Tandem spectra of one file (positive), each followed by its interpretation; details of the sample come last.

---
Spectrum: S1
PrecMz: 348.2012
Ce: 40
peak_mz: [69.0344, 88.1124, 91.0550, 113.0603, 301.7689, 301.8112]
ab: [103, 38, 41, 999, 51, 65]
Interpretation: [M+NH4]+ of C16H26O7; a weak lead is Tetraethylene glycol dimethacrylate, C=C(C)C(=O)OCCOCCOCCOCCOC(=O)C(=C)C or something close to it. Likely class: Carboxylic acids and derivatives. (p = 0.51). RT 46 s.
Fragment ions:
- 69.0344 C4H5O+
- 91.0550 C7H7+
- 113.0603 C6H9O2+
Structure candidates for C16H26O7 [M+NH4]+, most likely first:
- Tetraethylene glycol dimethacrylate, C=C(C)C(=O)OCCOCCOCCOCCOC(=O)C(=C)C: 0.32
- C=C(C)C(=O)OCCOCC(OCC)OCCOC(=O)C(=C)C: 0.04
- other: 0.64

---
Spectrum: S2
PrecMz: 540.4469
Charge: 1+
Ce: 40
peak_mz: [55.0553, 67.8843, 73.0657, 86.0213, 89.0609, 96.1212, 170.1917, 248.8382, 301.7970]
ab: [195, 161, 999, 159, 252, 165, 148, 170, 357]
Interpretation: [M+NH4]+ of C28H58O8; a weak lead is CCCCCCCCCCCCCCOCCOCCOCCOCCOCCOCCOCCO or something close to it. (p = 0.51). RT 46 s.
Fragment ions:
- 55.0553 C4H7+
- 73.0657 C4H9O+
- 170.1917 C11H24N+
Structure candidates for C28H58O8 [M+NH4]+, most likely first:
- CCCCCCCCCCCCCCOCCOCCOCCOCCOCCOCCOCCO: 0.19
- Poly THF n7, OCCCCOCCCCOCCCCOCCCCOCCCCOCCCCOCCCCO: 0.08
- CCCCCCCCCCCCOCCOCCOCCOCCOCCOCCOCCOCC: 0.06
- other: 0.67

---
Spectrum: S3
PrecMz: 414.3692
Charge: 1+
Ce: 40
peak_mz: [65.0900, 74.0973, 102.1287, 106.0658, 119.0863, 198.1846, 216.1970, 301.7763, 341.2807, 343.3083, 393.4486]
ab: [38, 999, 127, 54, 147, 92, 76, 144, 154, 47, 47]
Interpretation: Ranked ion formulas (unconfirmed): C23H48N3O3+, score 0.80. Top candidate: [M+H]+ of C23H47N3O3. Assuming C23H48N3O3+: peaks explained: 216.1970 C12H26NO2+, 119.0863 C9H11+, 106.0658 C7H8N+, 102.1287 C6H16N+, 74.0973 C4H12N+. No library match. RT 46 s.

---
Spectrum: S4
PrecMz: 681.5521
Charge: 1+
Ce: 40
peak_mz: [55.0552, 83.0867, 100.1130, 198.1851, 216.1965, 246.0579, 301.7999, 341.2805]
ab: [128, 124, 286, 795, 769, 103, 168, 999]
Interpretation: Composition C38H73N4O6+; not identified further. (p = 0.96). RT 46 s.
Fragment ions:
- 55.0552 C4H7+
- 83.0867 C6H11+
- 100.1130 C6H14N+
- 216.1965 C12H26NO2+

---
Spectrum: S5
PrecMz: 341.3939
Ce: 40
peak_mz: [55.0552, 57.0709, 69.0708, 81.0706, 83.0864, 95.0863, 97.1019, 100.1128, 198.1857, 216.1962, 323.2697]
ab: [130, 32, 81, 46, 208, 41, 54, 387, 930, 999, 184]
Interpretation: Low-mass fragments fit 100.1128 C6H14N+, 97.1019 C7H13+, 83.0864 C6H11+, 69.0708 C5H9+. Formula: undetermined. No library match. The spectrum may be mixed. RT 47 s.

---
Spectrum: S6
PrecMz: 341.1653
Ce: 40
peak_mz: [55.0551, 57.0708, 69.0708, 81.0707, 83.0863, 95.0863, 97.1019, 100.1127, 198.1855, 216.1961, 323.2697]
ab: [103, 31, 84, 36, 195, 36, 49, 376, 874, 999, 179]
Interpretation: Low-mass fragments fit 100.1127 C6H14N+, 83.0863 C6H11+, 69.0708 C5H9+, 55.0551 C4H7+. Formula: undetermined. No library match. The spectrum may be mixed. RT 48 s.

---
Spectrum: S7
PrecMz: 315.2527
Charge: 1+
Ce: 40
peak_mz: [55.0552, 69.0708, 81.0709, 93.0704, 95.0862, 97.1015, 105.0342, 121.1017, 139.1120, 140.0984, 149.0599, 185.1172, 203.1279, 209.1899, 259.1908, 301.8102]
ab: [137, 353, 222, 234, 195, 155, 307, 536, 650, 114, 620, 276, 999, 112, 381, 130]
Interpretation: [M+H]+ of C18H34O4, probably Dibutyl sebacate, CCCCOC(=O)CCCCCCCCC(=O)OCCCC. Likely class: Fatty Acyls. (p = 0.84). RT 48 s.
Fragment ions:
- 55.0552 C4H7+
- 69.0708 C5H9+
- 81.0709 C6H9+
- 93.0704 C7H9+
- 95.0862 C7H11+
- 97.1015 C7H13+
- 105.0342 C7H5O+
- 121.1017 C9H13+
- 139.1120 C9H15O+
Structure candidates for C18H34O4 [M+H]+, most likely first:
- Dibutyl sebacate, CCCCOC(=O)CCCCCCCCC(=O)OCCCC: 0.84
- 1-O-butyl 10-O-(2-methylpropyl) decanedioate, CCCCOC(=O)CCCCCCCCC(=O)OCC(C)C: 0.04
- other: 0.12

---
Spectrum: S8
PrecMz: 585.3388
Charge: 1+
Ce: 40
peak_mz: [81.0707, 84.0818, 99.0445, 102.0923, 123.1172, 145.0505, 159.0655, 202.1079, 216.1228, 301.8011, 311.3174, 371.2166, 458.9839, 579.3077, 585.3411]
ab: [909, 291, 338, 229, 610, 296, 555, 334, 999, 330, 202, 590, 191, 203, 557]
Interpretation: Ion formula probably C29H49N2O10+. (p = 0.58). RT 48 s.
Fragment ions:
- 81.0707 C6H9+
- 84.0818 C5H10N+
- 99.0445 C5H7O2+
- 102.0923 C5H12NO+
- 123.1172 C9H15+
- 145.0505 C6H9O4+
- 159.0655 C7H11O4+
- 202.1079 C9H16NO4+
- 585.3411 precursor

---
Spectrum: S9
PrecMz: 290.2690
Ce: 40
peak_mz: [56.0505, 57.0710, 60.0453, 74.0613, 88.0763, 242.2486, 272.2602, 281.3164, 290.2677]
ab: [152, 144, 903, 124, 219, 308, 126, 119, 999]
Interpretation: Neutral losses: H2O to 272.2602. Low-mass fragments fit 88.0763 C4H10NO+. Formula: undetermined. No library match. RT 48 s.

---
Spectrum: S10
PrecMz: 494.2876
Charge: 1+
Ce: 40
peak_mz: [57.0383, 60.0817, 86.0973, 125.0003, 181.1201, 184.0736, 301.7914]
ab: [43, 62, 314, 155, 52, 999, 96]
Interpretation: Likely formula C23H44NO8P ([M+H]+, ion C23H45NO8P+). Likely class: Glycerophospholipids. (p = 0.74). RT 48 s.
Fragment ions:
- 60.0817 C3H10N+
- 86.0973 C5H12N+
- 125.0003 C2H6O4P+
- 184.0736 C5H15NO4P+

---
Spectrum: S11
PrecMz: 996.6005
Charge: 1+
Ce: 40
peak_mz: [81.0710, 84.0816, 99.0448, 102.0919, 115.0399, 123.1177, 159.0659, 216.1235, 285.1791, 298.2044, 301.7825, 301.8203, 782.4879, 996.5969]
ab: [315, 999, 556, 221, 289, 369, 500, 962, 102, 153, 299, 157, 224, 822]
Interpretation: Low-mass fragments fit 123.1177 C9H15+, 115.0399 C5H7O3+, 102.0919 C5H12NO+, 99.0448 C5H7O2+, 84.0816 C5H10N+. Possible markers: 84.0816 (lysine or pipecolate immonium). Formula: undetermined. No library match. RT 50 s.

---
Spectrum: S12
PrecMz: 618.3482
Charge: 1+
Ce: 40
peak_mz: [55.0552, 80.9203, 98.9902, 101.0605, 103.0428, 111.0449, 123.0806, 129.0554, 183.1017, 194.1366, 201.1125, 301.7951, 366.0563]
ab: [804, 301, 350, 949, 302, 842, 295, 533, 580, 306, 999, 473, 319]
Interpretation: Composition C30H52NO12+; not identified further. Likely class: Carboxylic acids and derivatives. A better scan would help confirm this. (p = 0.96). RT 51 s.
Fragment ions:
- 55.0552 C4H7+
- 101.0605 C5H9O2+
- 111.0449 C6H7O2+
- 123.0806 C8H11O+
- 129.0554 C6H9O3+
- 201.1125 C10H17O4+

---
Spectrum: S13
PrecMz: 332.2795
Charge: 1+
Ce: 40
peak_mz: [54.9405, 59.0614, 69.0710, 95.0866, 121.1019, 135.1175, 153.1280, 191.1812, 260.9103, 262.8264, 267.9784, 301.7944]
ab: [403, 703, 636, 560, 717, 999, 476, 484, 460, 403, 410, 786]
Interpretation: Ion formula probably C18H38NO4+. RT 52 s.

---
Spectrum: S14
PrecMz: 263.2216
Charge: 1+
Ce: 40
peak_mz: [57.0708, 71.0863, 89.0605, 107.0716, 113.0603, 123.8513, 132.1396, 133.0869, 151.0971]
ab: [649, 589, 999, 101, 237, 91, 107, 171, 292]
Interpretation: [M+H]+ of C14H30O4; best candidate, uncertain: 2-[2-(2-octoxyethoxy)ethoxy]ethanol, CCCCCCCCOCCOCCOCCO. Likely class: Organooxygen compounds. (p = 0.69). RT 52 s.
Fragment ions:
- 57.0708 C4H9+
- 71.0863 C5H11+
- 107.0716 C4H11O3+
- 113.0603 C6H9O2+
- 151.0971 C6H15O4+
Structure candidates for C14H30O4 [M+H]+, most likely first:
- 2-[2-(2-octoxyethoxy)ethoxy]ethanol, CCCCCCCCOCCOCCOCCO: 0.69
- 2-[2-[2-(2-ethylhexoxy)ethoxy]ethoxy]ethanol, CCCCC(CC)COCCOCCOCCO: 0.04
- other: 0.27

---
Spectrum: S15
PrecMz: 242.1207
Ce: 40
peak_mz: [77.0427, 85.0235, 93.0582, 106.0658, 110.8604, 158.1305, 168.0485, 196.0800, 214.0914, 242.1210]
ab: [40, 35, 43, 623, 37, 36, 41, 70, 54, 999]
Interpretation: Likely formula C12H19NO2S ([M+H]+, ion C12H20NO2S+). A better scan would help confirm this. (p = 0.76). RT 52 s.
Fragment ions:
- 77.0427 C3H9S+
- 106.0658 C7H8N+
- 168.0485 C8H10NOS+
- 196.0800 C10H14NOS+
- 214.0914 C10H16NO2S+
- 242.1210 precursor

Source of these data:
Organism: Homo sapiens; Rickettsia parkeri
Acquired on: Thermo Q Exactive HF hybrid Orbitrap
Sample metadata: treatment: Rickettsia parkeri infection; strain: A549; material: A549 cells; time: 4 days
Dataset: Evolutionary genomics identifies host-directed therapeutics to treat intracellular bacterial infections
Accession: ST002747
